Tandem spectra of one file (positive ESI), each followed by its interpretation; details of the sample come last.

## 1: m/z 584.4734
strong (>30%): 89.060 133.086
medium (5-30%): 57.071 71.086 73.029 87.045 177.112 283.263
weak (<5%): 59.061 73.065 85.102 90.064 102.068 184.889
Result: Tentatively CCCCCCCCCCCCCCOCCOCCOCCOCCOCCOCCOCCOCCO or a related isomer (C30H62O9, [M+NH4]+). Class: Organooxygen compounds. Retention 19.1 min.
Fragment ions: m/z 57.071 C4H9+; m/z 71.086 C5H11+; m/z 73.029 C3H5O2+; m/z 73.065 C4H9O+; m/z 85.102 C6H13+; m/z 87.045 C4H7O2+; m/z 89.060 C4H9O2+; m/z 133.086 C6H13O3+; m/z 177.112 C8H17O4+; m/z 283.263 C18H35O2+
Structure candidates for C30H62O9 [M+NH4]+, most likely first: CCCCCCCCCCCCCCOCCOCCOCCOCCOCCOCCOCCOCCO: 0.58; something else: 0.42

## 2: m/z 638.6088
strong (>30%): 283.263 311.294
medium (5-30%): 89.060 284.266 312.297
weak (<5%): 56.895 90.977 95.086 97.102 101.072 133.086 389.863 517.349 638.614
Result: Best ion formula, uncertain: C40H80NO4+. Retention 19.1 min.

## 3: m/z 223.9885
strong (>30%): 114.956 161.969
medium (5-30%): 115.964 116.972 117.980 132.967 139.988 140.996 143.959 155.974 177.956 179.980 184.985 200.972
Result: Likely inorganic or metal-containing ion. Retention 19.1 min.

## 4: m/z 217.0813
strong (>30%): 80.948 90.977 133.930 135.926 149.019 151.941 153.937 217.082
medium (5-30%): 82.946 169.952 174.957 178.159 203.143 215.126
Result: Losses from the precursor: C5H8 to 149.019. No formula scored well. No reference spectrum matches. Retention 19.1 min.

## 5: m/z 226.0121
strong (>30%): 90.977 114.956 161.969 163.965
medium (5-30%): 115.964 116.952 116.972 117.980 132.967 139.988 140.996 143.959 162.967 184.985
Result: Likely inorganic or metal-containing ion. Retention 19.1 min.

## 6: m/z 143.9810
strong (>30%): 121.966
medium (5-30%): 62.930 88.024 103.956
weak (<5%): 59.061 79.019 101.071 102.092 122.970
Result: Likely inorganic or metal-containing ion. Retention 19.1 min.

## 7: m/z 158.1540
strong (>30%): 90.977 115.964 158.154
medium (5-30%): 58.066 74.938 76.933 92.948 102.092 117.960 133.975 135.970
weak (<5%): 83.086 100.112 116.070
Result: Best ion formula, uncertain: C9H20NO+. Retention 19.2 min.

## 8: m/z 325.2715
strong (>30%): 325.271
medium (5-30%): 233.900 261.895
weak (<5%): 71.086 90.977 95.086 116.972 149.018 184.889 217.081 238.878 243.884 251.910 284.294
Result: Ion formula C18H38NaO3+; adduct and structure open. This ion alone may not settle the call. Retention 19.2 min.

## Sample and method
Organism or sample type: Streptomyces nojiriensis
Mass spectrometer: Q Exactive HF
Study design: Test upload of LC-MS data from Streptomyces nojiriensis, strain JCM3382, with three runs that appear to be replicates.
Strain: JCM3382
Dataset: Test upload 20210730 test Data set
Keywords: none
Accession: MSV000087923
